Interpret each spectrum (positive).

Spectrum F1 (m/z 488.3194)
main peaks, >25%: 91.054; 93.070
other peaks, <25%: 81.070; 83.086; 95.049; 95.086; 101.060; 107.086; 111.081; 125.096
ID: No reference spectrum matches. Candidate ion formulas, none certain: C29H46NO3S+ (score 0.47, explains 100%). Low-mass fragments fit 111.081 C7H11O+, 107.086 C8H11+, 101.060 C5H9O2+, 95.086 C7H11+, 95.049 C6H7O+, 93.070 C7H9+, 91.054 C7H7+, 83.086 C6H11+, 81.070 C6H9+. Retention time: 5.9 min.

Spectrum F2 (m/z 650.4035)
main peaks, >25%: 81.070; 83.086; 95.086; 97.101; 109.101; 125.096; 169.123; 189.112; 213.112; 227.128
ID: Best ion formula, uncertain: C32H58NO12+. The selected precursor is its M+2 isotope peak. Retention time: 5.9 min.

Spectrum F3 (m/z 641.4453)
main peaks, >25%: 95.086 [C7H11+]; 107.086 [C8H11+]; 137.133 [C10H17+]; 155.143 [C10H19O+]; 229.159 [C16H21O+]; 241.159 [C17H21O+]; 281.191 [C20H25O+]; 435.326 [C30H43O2+]; 605.421 [C39H57O5+ (2 H2O lost)]; 623.432 [C39H59O6+ (H2O lost)]
ID: Best ion formula, uncertain: C39H61O7+. This ion alone may not settle the call. Retention time: 5.9 min.

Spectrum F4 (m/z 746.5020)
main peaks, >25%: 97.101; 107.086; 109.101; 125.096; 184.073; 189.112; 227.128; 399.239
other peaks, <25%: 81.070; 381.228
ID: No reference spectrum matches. Candidate ion formulas, none certain: C46H68NO7+ (score 0.10, explains 96%). Low-mass fragments fit 109.101 C8H13+, 107.086 C8H11+, 97.101 C7H13+, 81.070 C6H9+. Retention time: 5.9 min.

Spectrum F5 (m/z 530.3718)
main peaks, >25%: 81.070; 83.049; 93.070; 95.086; 107.086; 125.096; 133.101; 151.112; 261.185; 279.195
ID: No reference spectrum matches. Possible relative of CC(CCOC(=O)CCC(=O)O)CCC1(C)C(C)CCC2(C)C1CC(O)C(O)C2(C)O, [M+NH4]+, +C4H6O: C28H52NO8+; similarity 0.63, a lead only. Candidate ion formulas, none certain: C28H52NO8+ (score 0.15, explains 100%). Low-mass fragments fit 151.112 C10H15O+, 107.086 C8H11+, 95.086 C7H11+, 93.070 C7H9+, 83.049 C5H7O+, 81.070 C6H9+. Retention time: 5.9 min.

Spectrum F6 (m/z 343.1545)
main peaks, >25%: 95.086 [C7H11+]; 105.034 [C7H5O+]; 121.101; 163.076 [C10H11O2+]; 315.217
other peaks, <25%: 81.070 [C6H9+]; 93.070 [C7H9+]; 107.085 [C8H11+]; 109.101 [C8H13+]; 297.206
ID: Likely formula C20H22O5 ([M+H]+, ion C20H23O5+). Retention time: 5.9 min.
Ranked candidates for C20H22O5 [M+H]+: 3-(3-benzoyloxypropoxy)propyl benzoate, O=C(OCCCOCCCOC(=O)c1ccccc1)c1ccccc1, p=0.07; Di(propylene glycol) dibenzoate, CC(COCC(C)OC(=O)c1ccccc1)OC(=O)c1ccccc1, p=0.06; 2-(2-benzoyloxypropoxy)propyl benzoate, CC(COC(=O)c1ccccc1)OCC(C)OC(=O)c1ccccc1, p=0.06; 2-(1-benzoyloxypropan-2-yloxy)propyl benzoate, CC(COC(=O)c1ccccc1)OC(C)COC(=O)c1ccccc1, p=0.05; 1-(1-benzoyloxypropoxy)propyl benzoate, CCC(OC(=O)c1ccccc1)OC(CC)OC(=O)c1ccccc1, p=0.04; none of these, p=0.72

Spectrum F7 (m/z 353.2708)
main peaks, >25%: 81.070 [C6H9+]; 93.070 [C7H9+]; 95.086 [C7H11+]; 99.081 [C6H11O+]; 107.086 [C8H11+]; 109.101 [C8H13+]; 121.101; 135.117 [C10H15+]; 183.138 [C11H19O2+]; 353.269 [precursor]
ID: A weak lead: MG 18:2;O, C21H38O5, [M+H-H2O]+. Retention time: 6.0 min.

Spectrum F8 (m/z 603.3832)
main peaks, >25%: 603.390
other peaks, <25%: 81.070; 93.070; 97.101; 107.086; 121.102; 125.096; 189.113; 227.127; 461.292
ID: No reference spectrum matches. No confident formula. Low-mass fragments fit 107.086 C8H11+, 97.101 C7H13+, 93.070 C7H9+, 81.070 C6H9+. Retention time: 6.0 min.

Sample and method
Instrument: Q Exactive
Study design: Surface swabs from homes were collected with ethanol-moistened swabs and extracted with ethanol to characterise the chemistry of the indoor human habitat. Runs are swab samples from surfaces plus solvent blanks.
Run type: blank
Title: Homechem LCMS data
